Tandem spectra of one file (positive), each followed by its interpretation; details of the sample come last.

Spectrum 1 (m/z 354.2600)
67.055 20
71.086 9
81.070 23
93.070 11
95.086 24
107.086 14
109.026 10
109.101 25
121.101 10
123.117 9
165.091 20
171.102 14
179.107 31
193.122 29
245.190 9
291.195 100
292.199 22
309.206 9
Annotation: Small ions: 121.101 C9H13+, 109.101 C8H13+, 107.086 C8H11+, 95.086 C7H11+, 93.070 C7H9+, 81.070 C6H9+, 71.086 C5H11+, 67.055 C5H7+. RT 246 s.

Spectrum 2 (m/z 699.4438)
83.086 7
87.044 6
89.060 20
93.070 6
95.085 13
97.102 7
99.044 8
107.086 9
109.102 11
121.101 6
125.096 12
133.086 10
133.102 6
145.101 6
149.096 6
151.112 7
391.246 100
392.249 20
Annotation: Small ions: 149.096 C10H13O+, 109.102 C8H13+, 107.086 C8H11+, 97.102 C7H13+, 95.085 C7H11+, 89.060 C4H9O2+, 87.044 C4H7O2+, 83.086 C6H11+. Often a marker: 89.060 (polyethylene glycol unit); isomers are possible. Formula candidates: C36H63N2O11+, score 0.09. RT 246 s.

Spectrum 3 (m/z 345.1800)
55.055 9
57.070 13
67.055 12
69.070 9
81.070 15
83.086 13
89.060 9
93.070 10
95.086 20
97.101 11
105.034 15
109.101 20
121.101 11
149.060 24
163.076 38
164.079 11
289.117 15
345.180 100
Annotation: Precursor loses C4H8 to 289.117. Tentatively butyl 3-dibutoxyphosphorylpropanoate, CCCCOC(=O)CCP(=O)(OCCCC)OCCCC (C15H31O5P, [M+Na]+). Likely class: Organic phosphonic acids and derivatives. Another ion of the same compound would help confirm this. RT 247 s.

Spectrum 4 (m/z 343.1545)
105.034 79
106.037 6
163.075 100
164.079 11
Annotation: Assigned ions: 163.075 C10H11O2+, 105.034 C7H5O+. Tentatively Di(propylene glycol) dibenzoate, CC(COCC(C)OC(=O)c1ccccc1)OC(=O)c1ccccc1 (C20H22O5, [M+H]+). Likely class: Benzene and substituted derivatives. RT 251 s.
Possible structures for C20H22O5 [M+H]+ (probability): 61% Di(propylene glycol) dibenzoate, CC(COCC(C)OC(=O)c1ccccc1)OC(=O)c1ccccc1 | 11% 2-(2-benzoyloxypropoxy)propyl benzoate, CC(COC(=O)c1ccccc1)OCC(C)OC(=O)c1ccccc1 | 10% 3-(3-benzoyloxypropoxy)propyl benzoate, O=C(OCCCOCCCOC(=O)c1ccccc1)c1ccccc1 | 9% 2-(1-benzoyloxypropan-2-yloxy)propyl benzoate, CC(COC(=O)c1ccccc1)OC(C)COC(=O)c1ccccc1 | 9% not listed

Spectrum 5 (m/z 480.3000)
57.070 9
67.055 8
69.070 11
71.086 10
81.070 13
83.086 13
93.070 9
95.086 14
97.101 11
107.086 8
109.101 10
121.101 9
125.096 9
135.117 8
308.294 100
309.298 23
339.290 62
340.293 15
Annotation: Small ions: 121.101 C9H13+, 109.101 C8H13+, 97.101 C7H13+, 95.086 C7H11+, 83.086 C6H11+, 81.070 C6H9+, 71.086 C5H11+, 69.070 C5H9+. RT 246 s.

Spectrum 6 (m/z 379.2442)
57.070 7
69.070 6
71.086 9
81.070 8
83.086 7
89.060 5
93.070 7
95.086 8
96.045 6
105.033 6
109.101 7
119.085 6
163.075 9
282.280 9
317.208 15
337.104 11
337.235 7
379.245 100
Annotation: Precursor loses C2H2O to 337.235. Likely formula C20H36O5 ([M+Na]+, ion C20H36NaO5+). A better scan would help confirm this. RT 249 s.

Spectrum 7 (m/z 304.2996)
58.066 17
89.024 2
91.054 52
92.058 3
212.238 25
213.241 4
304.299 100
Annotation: Tentatively Benzododecinium, CCCCCCCCCCCC[N+](C)(C)Cc1ccccc1 or a related isomer (C21H38N, [M]+). Likely class: Benzene and substituted derivatives. RT 244 s.
Possible structures for C21H38N [M]+ (probability): 53% Benzododecinium, CCCCCCCCCCCC[N+](C)(C)Cc1ccccc1 | 47% not listed

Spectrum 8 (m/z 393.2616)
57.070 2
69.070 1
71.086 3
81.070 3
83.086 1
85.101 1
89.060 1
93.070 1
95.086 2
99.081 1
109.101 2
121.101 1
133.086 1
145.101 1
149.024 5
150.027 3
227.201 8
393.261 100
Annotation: Likely formula C21H38O5 ([M+Na]+, ion C21H38NaO5+). RT 250 s.

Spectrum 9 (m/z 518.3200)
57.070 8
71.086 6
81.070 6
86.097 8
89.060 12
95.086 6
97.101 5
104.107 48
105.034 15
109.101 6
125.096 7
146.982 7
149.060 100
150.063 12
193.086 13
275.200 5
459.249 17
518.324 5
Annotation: Precursor loses C3H9N to 459.249. Assigned ions: 459.249 C21H41NaO7P+, 149.060 C9H9O2+, 105.034 C7H5O+, 104.107 C5H14NO+. A weak lead: LPC 16:0, C24H50NO7P, [M+Na]+. RT 246 s.

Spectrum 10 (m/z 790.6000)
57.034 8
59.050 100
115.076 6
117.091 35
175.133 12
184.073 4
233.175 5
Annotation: Small ions: 59.050 C3H7O+, 57.034 C3H5O+. RT 244 s.

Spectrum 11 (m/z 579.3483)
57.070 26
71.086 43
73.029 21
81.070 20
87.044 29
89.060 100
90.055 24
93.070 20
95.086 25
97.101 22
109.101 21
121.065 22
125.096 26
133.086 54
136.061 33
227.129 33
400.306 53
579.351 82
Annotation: Small ions: 97.101 C7H13+, 95.086 C7H11+, 90.055 C3H8NO2+, 89.060 C4H9O2+, 87.044 C4H7O2+, 73.029 C3H5O2+, 71.086 C5H11+, 57.070 C4H9+. Often a marker: 89.060 (polyethylene glycol unit); isomers are possible. RT 250 s.

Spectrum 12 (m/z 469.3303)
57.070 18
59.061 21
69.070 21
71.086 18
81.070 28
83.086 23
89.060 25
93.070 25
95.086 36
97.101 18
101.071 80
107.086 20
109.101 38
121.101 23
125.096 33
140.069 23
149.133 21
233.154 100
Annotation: Small ions: 121.101 C9H13+, 109.101 C8H13+, 101.071 C4H9N2O+, 95.086 C7H11+, 93.070 C7H9+, 89.060 C4H9O2+, 83.086 C6H11+, 81.070 C6H9+. Often a marker: 89.060 (polyethylene glycol unit); isomers are possible. Formula candidates: C25H45N2O6+, score 0.36. RT 244 s.

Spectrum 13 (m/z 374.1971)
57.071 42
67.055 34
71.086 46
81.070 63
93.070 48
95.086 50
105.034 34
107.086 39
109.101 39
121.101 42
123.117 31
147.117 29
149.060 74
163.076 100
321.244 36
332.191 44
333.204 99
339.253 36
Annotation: Assigned ions: 163.076 C10H11O2+, 149.060 C9H9O2+, 95.086 C7H11+, 81.070 C6H9+. Likely formula C21H24O5 ([M+NH4]+, ion C21H28NO5+). RT 245 s.

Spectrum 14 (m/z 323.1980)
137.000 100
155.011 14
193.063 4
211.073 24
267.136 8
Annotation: Assigned ions: 211.073 C7H16O5P+, 137.000 C3H6O4P+. Likely butyl 3-dibutoxyphosphorylpropanoate, CCCCOC(=O)CCP(=O)(OCCCC)OCCCC (C15H31O5P, [M+H]+). Likely class: Organic phosphonic acids and derivatives. RT 247 s.
Possible structures for C15H31O5P [M+H]+ (probability): 73% butyl 3-dibutoxyphosphorylpropanoate, CCCCOC(=O)CCP(=O)(OCCCC)OCCCC | 27% not listed

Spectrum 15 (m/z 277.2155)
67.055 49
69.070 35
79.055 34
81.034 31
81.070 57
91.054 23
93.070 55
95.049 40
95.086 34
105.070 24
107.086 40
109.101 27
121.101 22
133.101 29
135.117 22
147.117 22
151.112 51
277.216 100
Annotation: Tentative composition C16H30NaO2+. Another ion of the same compound would help confirm this. RT 243 s.

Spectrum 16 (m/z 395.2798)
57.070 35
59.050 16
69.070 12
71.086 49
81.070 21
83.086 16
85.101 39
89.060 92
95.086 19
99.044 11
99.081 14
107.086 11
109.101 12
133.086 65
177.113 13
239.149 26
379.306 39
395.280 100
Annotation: Ion formula C23H39O5+; adduct and structure open. A better scan would help confirm this. RT 242 s.

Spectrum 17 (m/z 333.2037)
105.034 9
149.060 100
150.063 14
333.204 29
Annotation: Formula candidates: C18H30NaO4+, score 0.23. RT 242 s.

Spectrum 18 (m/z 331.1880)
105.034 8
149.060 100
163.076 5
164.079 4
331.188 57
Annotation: Tentatively 2-(2-heptoxyethoxy)ethyl benzoate, CCCCCCCOCCOCCOC(=O)c1ccccc1 (C18H28O4, [M+Na]+). RT 245 s.
Possible structures for C18H28O4 [M+Na]+ (probability): 56% 2-(2-heptoxyethoxy)ethyl benzoate, CCCCCCCOCCOCCOC(=O)c1ccccc1 | 44% not listed

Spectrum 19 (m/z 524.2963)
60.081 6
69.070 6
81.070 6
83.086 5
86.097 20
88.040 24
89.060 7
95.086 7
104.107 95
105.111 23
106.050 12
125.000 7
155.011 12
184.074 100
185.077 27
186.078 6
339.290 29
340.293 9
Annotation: Tentative composition C24H47NO9P+. A better scan would help confirm this. RT 251 s.

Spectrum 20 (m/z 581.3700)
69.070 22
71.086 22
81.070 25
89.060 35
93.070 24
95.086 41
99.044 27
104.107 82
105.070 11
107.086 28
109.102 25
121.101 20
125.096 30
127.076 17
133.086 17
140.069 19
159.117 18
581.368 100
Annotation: Tentative composition C30H54NaO9+. Another ion of the same compound would help confirm this. RT 244 s.

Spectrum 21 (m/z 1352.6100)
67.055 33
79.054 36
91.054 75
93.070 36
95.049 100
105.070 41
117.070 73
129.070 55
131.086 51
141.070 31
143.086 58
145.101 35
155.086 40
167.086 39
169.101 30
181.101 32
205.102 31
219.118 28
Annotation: Small ions: 155.086 C12H11+, 143.086 C11H11+, 131.086 C10H11+, 129.070 C10H9+, 117.070 C9H9+, 105.070 C8H9+, 91.054 C7H7+, 79.054 C6H7+. Often a marker: 91.054 (benzyl or tropylium); isomers are possible. RT 242 s.

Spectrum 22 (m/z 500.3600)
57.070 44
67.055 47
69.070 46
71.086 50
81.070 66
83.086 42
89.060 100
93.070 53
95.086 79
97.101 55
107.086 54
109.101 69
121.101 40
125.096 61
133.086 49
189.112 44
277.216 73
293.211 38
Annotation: Small ions: 109.101 C8H13+, 107.086 C8H11+, 97.101 C7H13+, 95.086 C7H11+, 93.070 C7H9+, 89.060 C4H9O2+, 81.070 C6H9+, 71.086 C5H11+. Often a marker: 89.060 (polyethylene glycol unit); isomers are possible. Formula candidates: C27H50NO7+, score 0.45. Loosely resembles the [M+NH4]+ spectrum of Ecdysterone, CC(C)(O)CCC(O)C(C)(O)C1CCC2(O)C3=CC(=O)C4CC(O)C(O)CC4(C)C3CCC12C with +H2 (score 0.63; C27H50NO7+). RT 249 s.

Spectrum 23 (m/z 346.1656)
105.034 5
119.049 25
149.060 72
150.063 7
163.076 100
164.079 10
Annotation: Peaks explained: 163.076 C10H11O2+, 149.060 C9H9O2+, 119.049 C8H7O+, 105.034 C7H5O+. Tentatively 2-(2-benzoyloxyethoxy)ethyl 4-methylbenzoate, Cc1ccc(C(=O)OCCOCCOC(=O)c2ccccc2)cc1 or a related isomer (C19H20O5, [M+NH4]+). Likely class: Benzene and substituted derivatives. RT 244 s.
Possible structures for C19H20O5 [M+NH4]+ (probability): 39% 2-(2-benzoyloxyethoxy)ethyl 4-methylbenzoate, Cc1ccc(C(=O)OCCOCCOC(=O)c2ccccc2)cc1 | 4% Cc1cccc(C(=O)OCCOCCOC(=O)c2ccccc2)c1 (in silico) | 57% not listed

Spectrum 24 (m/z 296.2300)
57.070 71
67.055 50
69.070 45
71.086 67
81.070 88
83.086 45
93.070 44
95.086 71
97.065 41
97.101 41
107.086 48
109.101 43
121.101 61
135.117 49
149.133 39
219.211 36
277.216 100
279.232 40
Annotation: Ion formula C18H31O3+; adduct and structure open. What was isolated is the M+1 isotope of that ion. RT 248 s.

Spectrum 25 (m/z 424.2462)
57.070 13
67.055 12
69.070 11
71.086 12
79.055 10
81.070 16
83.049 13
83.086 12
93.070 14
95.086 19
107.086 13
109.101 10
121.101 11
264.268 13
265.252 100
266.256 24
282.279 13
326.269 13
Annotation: Precursor loses H3PO4 to 326.269. Small ions: 107.086 C8H11+, 95.086 C7H11+, 93.070 C7H9+, 83.086 C6H11+, 81.070 C6H9+, 71.086 C5H11+, 67.055 C5H7+, 57.070 C4H9+. Formula candidates: C19H39NO7P+, score 0.51. Top candidate: [M+H]+ of C19H38NO7P. RT 243 s.

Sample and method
Source: Homo sapiens
MS platform: Q Exactive
Extract: ethanol-water (9:1)
Method: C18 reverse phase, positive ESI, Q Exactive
Time: day 3
Material: feces
Accession: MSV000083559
